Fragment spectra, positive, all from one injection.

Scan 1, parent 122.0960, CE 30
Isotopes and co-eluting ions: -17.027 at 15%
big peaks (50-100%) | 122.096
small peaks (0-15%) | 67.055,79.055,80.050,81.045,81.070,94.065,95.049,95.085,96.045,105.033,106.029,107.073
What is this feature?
Likely formula C8H11N ([M+H]+, ion C8H12N+). RT 10.7 min.
Peak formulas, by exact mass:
  122.096: precursor
  107.073: C7H9N+•
  95.085: C7H11+ (loss of HCN)
  94.065: C6H8N+ (loss of C2H4)
  81.070: C6H9+ (loss of C2H3N)
  80.050: C5H6N+ (loss of C3H6)
  79.055: C6H7+ (loss of C2H5N)
  67.055: C5H7+ (loss of C3H5N)

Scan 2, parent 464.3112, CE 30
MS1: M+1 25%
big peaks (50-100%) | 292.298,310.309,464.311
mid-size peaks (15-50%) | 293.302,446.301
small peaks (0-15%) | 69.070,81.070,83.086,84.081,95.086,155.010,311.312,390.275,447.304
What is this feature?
The ion is C23H47NO6P+. RT 10.8 min.

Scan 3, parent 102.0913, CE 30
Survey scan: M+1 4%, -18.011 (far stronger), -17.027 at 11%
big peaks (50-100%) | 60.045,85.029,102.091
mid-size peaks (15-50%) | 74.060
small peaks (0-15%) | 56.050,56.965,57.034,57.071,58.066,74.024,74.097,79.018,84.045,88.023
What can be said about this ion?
The ion is C5H12NO+. RT 10.9 min.
Peak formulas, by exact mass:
  102.091: precursor
  74.097: C4H12N+ (loss of CO)
  74.060: C3H8NO+ (loss of C2H4)
  60.045: C2H6NO+ (loss of C3H6)
  58.066: C3H8N+ (loss of C2H4O)
  57.071: C4H9+ (loss of CH3NO)
  57.034: C3H5O+ (loss of C2H7N)
  56.050: C3H6N+ (loss of C2H6O)

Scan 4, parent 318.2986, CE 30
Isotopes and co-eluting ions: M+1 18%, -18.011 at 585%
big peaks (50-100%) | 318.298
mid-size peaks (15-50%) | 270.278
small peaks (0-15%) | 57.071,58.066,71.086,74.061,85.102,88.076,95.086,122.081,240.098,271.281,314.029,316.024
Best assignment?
Tentative composition C18H40NO3+. RT 10.8 min.
Peak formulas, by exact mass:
  318.298: precursor
  122.081: C4H12NO3+ (loss of C14H28)
  95.086: C7H11+
  88.076: C4H10NO+
  85.102: C6H13+
  74.061: C3H8NO+
  71.086: C5H11+
  58.066: C3H8N+
  57.071: C4H9+

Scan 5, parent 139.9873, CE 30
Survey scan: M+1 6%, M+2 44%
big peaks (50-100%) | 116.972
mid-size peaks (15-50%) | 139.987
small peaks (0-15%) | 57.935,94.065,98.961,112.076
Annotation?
Reads as inorganic or metal-containing ion. RT 10.8 min.

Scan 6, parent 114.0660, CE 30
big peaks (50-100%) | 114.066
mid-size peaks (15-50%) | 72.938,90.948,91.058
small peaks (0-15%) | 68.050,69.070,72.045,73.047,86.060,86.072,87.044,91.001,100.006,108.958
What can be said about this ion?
Tentative composition C4H8N3O+. The call may need more than this one scan. The spectrum may be mixed. RT 10.8 min.

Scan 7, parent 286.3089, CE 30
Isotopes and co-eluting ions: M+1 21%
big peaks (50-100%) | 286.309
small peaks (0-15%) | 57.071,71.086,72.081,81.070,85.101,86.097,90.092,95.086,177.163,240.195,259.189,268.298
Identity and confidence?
Likely formula C18H40NO ([M]+, ion C18H40NO+). RT 10.9 min.
Chance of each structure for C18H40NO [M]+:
  2-hydroxyethyl-dimethyl-tetradecylazanium, CCCCCCCCCCCCCC[N+](C)(C)CCO, p=0.48
  not listed, p=0.52
Peak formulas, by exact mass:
  286.309: precursor
  95.086: C7H11+ (loss of C11H29NO)
  90.092: C4H12NO+ (loss of C14H28)
  86.097: C5H12N+
  85.101: C6H13+
  81.070: C6H9+
  72.081: C4H10N+
  71.086: C5H11+
  57.071: C4H9+

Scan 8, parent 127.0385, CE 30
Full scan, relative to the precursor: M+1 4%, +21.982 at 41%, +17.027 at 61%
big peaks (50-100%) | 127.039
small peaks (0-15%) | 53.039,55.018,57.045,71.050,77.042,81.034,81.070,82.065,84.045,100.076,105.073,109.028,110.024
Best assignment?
The ion is C6H7O3+. RT 10.7 min.

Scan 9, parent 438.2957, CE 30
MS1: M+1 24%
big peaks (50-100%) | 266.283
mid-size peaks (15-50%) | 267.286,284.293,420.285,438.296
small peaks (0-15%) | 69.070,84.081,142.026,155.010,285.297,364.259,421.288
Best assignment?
The ion is C21H45NO6P+. RT 10.9 min.

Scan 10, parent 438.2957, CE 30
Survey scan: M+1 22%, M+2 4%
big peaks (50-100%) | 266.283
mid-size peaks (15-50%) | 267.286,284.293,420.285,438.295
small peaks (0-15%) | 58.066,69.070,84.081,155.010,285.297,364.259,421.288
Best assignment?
The ion is C21H45NO6P+. RT 10.7 min.

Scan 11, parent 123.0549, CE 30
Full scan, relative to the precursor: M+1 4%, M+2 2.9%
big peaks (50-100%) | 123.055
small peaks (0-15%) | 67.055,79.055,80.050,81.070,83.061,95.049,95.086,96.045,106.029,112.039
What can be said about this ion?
[M+H]+ of C6H6N2O; best candidate, uncertain: Nicotinamide, NC(=O)c1cccnc1. RT 10.7 min.
Chance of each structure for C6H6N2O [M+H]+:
  Nicotinamide, NC(=O)c1cccnc1, p=0.58
  not listed, p=0.42
Peak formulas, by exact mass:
  123.055: precursor
  106.029: C6H4NO+ (loss of NH3)
  96.045: C5H6NO+ (loss of HCN)
  80.050: C5H6N+ (loss of HNCO)
  67.055: C5H7+ (loss of CN2O)

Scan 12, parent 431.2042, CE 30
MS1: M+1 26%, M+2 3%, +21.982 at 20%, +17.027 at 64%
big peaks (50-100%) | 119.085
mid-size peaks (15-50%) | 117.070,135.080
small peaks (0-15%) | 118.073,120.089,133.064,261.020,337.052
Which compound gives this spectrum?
Tentative composition C24H31O7+. RT 10.7 min.
Peak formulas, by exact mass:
  135.080: C9H11O+
  119.085: C9H11+
  117.070: C9H9+

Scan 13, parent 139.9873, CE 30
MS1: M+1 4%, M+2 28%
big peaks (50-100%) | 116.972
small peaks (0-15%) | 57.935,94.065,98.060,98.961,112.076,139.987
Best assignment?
Reads as inorganic or metal-containing ion. RT 10.9 min.

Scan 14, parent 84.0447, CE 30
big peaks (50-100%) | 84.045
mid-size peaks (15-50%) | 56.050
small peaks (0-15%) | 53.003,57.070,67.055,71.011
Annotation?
Neutral losses: CO to 56.050. The spectrum may be mixed. RT 10.7 min.

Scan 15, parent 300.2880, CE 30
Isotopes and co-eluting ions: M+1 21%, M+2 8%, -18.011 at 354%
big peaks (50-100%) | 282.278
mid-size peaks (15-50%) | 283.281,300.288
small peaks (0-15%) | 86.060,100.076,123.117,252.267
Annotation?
The ion is C18H38NO2+. RT 10.8 min.

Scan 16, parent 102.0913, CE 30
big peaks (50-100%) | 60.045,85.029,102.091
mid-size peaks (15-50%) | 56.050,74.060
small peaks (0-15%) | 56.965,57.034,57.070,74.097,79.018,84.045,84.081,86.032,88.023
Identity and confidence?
Tentative composition C5H12NO+. The spectrum may be mixed. RT 10.8 min.
Peak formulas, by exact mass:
  102.091: precursor
  84.081: C5H10N+ (loss of H2O)
  74.097: C4H12N+ (loss of CO)
  74.060: C3H8NO+ (loss of C2H4)
  60.045: C2H6NO+ (loss of C3H6)
  57.070: C4H9+ (loss of CH3NO)
  57.034: C3H5O+ (loss of C2H7N)
  56.050: C3H6N+ (loss of C2H6O)

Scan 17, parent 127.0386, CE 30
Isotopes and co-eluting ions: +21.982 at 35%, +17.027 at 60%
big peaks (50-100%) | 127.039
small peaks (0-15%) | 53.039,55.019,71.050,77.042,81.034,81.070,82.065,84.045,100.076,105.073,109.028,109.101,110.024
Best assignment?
Neutral losses: H2O to 109.028, CH2O2 to 81.034, C2H2O3 to 53.039. Low-mass fragments fit 109.028 C6H5O2+, 81.034 C5H5O+, 71.050 C4H7O+, 53.039 C4H5+. RT 10.8 min.

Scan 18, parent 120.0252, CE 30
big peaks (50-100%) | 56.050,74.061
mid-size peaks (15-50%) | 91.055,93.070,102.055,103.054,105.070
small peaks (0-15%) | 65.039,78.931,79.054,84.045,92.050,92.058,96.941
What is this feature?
No annotation. RT 10.9 min.

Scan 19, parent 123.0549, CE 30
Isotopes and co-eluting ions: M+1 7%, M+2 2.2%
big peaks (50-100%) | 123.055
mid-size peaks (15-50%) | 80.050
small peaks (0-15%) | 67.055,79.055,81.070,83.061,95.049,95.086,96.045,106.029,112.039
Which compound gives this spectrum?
[M+H]+ of C6H6N2O; best candidate, uncertain: Nicotinamide, NC(=O)c1cccnc1. Likely class: Pyridines and derivatives. RT 10.9 min.
Chance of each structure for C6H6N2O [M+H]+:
  Nicotinamide, NC(=O)c1cccnc1, p=0.57
  not listed, p=0.43
Peak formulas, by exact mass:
  123.055: precursor
  106.029: C6H4NO+ (loss of NH3)
  96.045: C5H6NO+ (loss of HCN)
  80.050: C5H6N+ (loss of HNCO)
  67.055: C5H7+ (loss of CN2O)

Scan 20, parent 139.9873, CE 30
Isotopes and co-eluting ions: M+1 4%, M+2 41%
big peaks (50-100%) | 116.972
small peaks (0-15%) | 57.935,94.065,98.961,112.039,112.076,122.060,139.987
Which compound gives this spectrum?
Reads as inorganic or metal-containing ion. A better scan would help confirm this. RT 10.7 min.

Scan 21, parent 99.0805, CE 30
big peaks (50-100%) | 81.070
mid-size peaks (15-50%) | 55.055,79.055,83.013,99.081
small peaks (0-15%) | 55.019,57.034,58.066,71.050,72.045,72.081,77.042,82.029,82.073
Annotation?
Likely formula C6H10O ([M+H]+, ion C6H11O+). The spectrum may be mixed. RT 10.8 min.
Chance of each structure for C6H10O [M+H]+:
  Cyclohexanone, O=C1CCCCC1, p=0.25
  3-methylcyclopentanone, CC1CCC(=O)C1, p=0.08
  4-hexen-3-one, CC=CC(=O)CC, p=0.07
  not listed, p=0.60
Peak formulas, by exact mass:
  99.081: precursor
  81.070: C6H9+ (loss of H2O)
  71.050: C4H7O+ (loss of C2H4)
  57.034: C3H5O+ (loss of C3H6)
  55.055: C4H7+ (loss of C2H4O)
  55.019: C3H3O+ (loss of C3H8)

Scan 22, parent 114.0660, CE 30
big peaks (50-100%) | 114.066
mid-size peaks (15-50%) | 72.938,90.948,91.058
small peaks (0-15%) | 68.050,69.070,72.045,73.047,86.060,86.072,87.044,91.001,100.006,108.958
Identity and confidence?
Tentative composition C4H8N3O+. The call may need more than this one scan. The spectrum may be mixed. RT 10.7 min.

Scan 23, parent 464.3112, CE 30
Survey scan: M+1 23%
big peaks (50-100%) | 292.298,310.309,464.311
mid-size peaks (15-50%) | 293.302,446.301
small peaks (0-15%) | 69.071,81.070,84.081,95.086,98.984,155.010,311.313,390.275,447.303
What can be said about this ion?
The ion is C23H47NO6P+. RT 10.7 min.

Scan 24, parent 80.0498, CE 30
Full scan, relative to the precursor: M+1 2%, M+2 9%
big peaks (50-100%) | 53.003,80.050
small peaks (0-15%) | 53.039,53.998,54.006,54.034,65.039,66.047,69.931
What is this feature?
Neutral losses: HCN to 53.039. Low-mass fragments fit 65.039 C5H5+. RT 10.7 min.

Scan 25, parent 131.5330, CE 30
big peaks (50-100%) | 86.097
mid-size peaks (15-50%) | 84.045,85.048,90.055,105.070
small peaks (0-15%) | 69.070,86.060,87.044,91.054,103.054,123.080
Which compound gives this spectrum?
No annotation. The spectrum may be mixed. RT 10.8 min.

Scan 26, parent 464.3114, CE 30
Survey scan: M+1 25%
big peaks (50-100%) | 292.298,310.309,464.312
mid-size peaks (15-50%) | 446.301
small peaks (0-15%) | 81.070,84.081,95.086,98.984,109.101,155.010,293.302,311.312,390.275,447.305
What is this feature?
Likely formula C23H46NO6P ([M+H]+, ion C23H47NO6P+). RT 10.9 min.

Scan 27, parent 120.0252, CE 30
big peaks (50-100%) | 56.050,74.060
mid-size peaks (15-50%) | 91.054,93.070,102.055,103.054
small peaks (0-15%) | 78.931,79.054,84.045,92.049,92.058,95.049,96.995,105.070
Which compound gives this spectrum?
Unassigned. RT 10.7 min.

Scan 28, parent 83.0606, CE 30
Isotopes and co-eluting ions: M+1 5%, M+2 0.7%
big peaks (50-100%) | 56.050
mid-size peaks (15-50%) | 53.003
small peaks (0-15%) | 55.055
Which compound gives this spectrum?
Likely formula C4H6N2 ([M+H]+, ion C4H7N2+). RT 10.9 min.
Chance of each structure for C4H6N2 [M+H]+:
  Fomepizole, Cc1cn[nH]c1, p=0.23
  4-methylimidazole, Cc1cnc[nH]1, p=0.06
  1-Methylimidazole, Cn1ccnc1, p=0.05
  2-Methylimidazole, Cc1ncc[nH]1, p=0.04
  not listed, p=0.62
Peak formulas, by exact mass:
  56.050: C3H6N+ (loss of HCN)

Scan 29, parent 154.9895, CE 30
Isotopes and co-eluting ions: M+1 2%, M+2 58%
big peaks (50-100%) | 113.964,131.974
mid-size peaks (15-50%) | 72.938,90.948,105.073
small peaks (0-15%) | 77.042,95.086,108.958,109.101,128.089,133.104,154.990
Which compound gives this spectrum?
Reads as inorganic or metal-containing ion. RT 10.7 min.

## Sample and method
Species: Homo sapiens
Time: 72 h pyruvate deprivation
Method: positive mode, HSS T3 reversed phase
Material: colorectal cancer cells
Treatment: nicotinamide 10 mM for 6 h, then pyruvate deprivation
Strain: RKO
This injection: sample source: cell
Data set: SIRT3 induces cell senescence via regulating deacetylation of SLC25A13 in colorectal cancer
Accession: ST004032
